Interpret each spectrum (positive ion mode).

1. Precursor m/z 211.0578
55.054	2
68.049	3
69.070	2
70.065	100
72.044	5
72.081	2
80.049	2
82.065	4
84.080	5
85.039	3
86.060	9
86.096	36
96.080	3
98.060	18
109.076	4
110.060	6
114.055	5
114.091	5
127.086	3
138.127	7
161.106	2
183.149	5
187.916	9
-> Fragments with one fitting formula: 72.044 C3H6NO+. tR 2.1 min.

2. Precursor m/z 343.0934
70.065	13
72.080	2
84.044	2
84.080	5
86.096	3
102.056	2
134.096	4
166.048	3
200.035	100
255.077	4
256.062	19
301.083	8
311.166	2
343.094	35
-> Best ion formula, uncertain: C12H20N2NaO6S+. This ion alone may not settle the call. Confidence 0.57. tR 2.1 min.

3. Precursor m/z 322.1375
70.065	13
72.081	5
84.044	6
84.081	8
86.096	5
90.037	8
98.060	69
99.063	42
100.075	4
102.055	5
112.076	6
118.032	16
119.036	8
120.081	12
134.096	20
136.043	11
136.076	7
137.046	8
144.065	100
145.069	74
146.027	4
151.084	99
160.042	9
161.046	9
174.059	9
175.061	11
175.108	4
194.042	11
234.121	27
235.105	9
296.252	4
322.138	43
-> C13H21N3NaO5+; most likely C13H21N3O5 as [M+Na]+. No structure assigned. A better scan would help confirm this. Confidence 0.90. tR 2.2 min.

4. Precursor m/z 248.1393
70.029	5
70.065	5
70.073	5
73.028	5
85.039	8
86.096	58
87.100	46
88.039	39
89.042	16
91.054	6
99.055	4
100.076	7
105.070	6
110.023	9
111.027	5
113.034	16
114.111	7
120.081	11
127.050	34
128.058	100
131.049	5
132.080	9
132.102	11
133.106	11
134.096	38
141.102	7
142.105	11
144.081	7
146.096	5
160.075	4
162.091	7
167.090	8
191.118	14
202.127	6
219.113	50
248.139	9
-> Main product ions: 219.113 C12H15N2O2+, 134.096 C9H12N+, 88.039 C3H6NO2+, 86.096 C5H12N+. Best ion formula, uncertain: C13H18N3O2+. Confidence 0.57. tR 2.2 min.

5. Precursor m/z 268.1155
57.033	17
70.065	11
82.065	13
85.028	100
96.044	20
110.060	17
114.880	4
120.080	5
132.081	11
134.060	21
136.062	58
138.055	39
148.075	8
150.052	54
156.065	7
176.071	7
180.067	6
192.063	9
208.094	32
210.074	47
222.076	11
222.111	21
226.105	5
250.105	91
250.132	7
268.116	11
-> Mass differences fit H2O to 250.105, C2H4O2 to 208.094. C11H19NNaO5+; most likely C11H19NO5 as [M+Na]+. No structure assigned. This ion alone may not settle the call. Confidence 0.81. tR 2.2 min.

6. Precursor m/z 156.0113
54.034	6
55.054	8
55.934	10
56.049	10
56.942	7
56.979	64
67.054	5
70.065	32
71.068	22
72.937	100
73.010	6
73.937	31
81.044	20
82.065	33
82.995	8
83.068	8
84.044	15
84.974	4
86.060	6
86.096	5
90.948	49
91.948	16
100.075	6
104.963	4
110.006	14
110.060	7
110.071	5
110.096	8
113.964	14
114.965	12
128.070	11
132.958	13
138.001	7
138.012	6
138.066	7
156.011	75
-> Mass differences fit C3H6 to 113.964, CH2O2 to 110.006. The ion is C6H6NO2S+. This ion alone may not settle the call. Much of the strong signal is not assigned to this ion. tR 2.2 min.

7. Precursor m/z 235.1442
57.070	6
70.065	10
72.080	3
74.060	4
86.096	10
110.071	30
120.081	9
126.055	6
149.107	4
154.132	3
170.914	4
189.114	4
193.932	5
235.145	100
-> Fragments with one fitting formula: 120.081 C8H10N+, 86.096 C5H12N+, 70.065 C4H8N+. tR 2.3 min.

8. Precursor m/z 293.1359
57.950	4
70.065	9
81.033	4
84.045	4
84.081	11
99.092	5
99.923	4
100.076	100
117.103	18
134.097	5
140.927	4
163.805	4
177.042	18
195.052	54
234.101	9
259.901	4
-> Mass differences fit C6H8O6 to 117.103. Fragments with one fitting formula: 100.076 C5H10NO+, 84.081 C5H10N+, 70.065 C4H8N+. tR 2.3 min.

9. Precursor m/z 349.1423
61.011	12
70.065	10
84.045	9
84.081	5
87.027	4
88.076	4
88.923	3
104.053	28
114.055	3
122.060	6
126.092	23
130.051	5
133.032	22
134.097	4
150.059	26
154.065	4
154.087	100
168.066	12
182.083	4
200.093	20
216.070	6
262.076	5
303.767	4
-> Fragments with one fitting formula: 122.060 C7H8NO+, 84.045 C4H6NO+, 70.065 C4H8N+. tR 2.3 min.

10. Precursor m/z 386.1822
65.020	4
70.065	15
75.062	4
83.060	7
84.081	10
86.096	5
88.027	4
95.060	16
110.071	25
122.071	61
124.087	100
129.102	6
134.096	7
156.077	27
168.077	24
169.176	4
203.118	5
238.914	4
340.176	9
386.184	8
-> Fragment formulas: 156.077 C6H10N3O2+, 124.087 C6H10N3+, 122.071 C6H8N3+, 110.071 C5H8N3+. Best ion formula, uncertain: C19H24N5O4+. Confidence 0.83. tR 2.3 min.

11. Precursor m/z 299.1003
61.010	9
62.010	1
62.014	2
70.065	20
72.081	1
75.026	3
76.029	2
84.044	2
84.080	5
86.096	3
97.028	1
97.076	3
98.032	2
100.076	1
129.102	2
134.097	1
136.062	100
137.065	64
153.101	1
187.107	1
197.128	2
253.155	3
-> Likely 5'-methylthioadenosine, CSCC1OC(n2cnc3c(N)ncnc32)C(O)C1O (C11H15N5O3S, [M+H]+). What was isolated is the M+1 isotope of that ion. Confidence 0.73. tR 2.3 min.

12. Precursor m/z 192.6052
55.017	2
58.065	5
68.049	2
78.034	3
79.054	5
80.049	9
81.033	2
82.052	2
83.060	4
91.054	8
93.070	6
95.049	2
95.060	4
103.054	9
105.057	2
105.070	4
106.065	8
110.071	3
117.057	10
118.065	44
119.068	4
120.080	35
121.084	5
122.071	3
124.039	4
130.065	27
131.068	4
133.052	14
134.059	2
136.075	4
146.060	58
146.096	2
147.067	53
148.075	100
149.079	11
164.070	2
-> No annotation. tR 2.3 min.

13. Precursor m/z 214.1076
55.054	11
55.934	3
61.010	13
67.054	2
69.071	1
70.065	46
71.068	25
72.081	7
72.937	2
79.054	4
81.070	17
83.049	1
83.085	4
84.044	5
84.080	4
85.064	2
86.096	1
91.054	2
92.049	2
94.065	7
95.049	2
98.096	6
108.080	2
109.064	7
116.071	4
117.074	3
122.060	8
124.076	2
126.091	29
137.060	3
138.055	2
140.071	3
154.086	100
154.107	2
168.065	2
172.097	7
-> Mass differences fit C2H4O2 to 154.086. Assigned ions: 154.086 C8H12NO2+, 70.065 C4H8N+. C10H16NO4+; most likely C10H15NO4 as [M+H]+. No structure assigned. Confidence 0.82. tR 2.3 min.

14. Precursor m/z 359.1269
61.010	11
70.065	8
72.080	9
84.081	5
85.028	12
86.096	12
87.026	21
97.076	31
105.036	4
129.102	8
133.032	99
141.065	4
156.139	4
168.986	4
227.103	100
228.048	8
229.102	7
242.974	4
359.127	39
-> Fragments with one fitting formula: 97.076 C5H9N2+, 86.096 C5H12N+, 85.028 C4H5O2+. Candidate ion formulas, none certain: C15H23N2O6S+, score 0.29. tR 2.4 min.

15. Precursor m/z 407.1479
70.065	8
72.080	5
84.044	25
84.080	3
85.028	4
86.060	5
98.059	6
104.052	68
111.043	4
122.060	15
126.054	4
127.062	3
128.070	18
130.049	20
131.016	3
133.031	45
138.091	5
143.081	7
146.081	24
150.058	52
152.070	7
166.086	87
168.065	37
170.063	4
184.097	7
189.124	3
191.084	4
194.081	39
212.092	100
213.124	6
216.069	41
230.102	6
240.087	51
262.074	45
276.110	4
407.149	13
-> Candidate ion formulas, none certain: C16H27N2O8S+, score 0.62. The first would be C16H26N2O8S as [M+H]+. Assuming C16H27N2O8S+: main product ions: 212.092 C10H14NO4+, 166.086 C9H12NO2+, 150.058 C5H12NO2S+, 104.052 C4H10NS+. tR 2.4 min.

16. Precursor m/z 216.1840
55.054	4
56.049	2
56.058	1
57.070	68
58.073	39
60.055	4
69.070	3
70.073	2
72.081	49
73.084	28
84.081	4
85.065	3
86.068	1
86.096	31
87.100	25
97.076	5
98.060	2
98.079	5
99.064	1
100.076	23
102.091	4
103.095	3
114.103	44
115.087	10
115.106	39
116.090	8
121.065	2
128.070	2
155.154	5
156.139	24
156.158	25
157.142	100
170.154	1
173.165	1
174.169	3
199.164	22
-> Fragments with one fitting formula: 156.139 C9H18NO+, 155.154 C9H19N2+. tR 2.5 min.

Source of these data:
Organism: Amycolatopsis japonicum
Instrument: Orbitrap ID-X
Preparation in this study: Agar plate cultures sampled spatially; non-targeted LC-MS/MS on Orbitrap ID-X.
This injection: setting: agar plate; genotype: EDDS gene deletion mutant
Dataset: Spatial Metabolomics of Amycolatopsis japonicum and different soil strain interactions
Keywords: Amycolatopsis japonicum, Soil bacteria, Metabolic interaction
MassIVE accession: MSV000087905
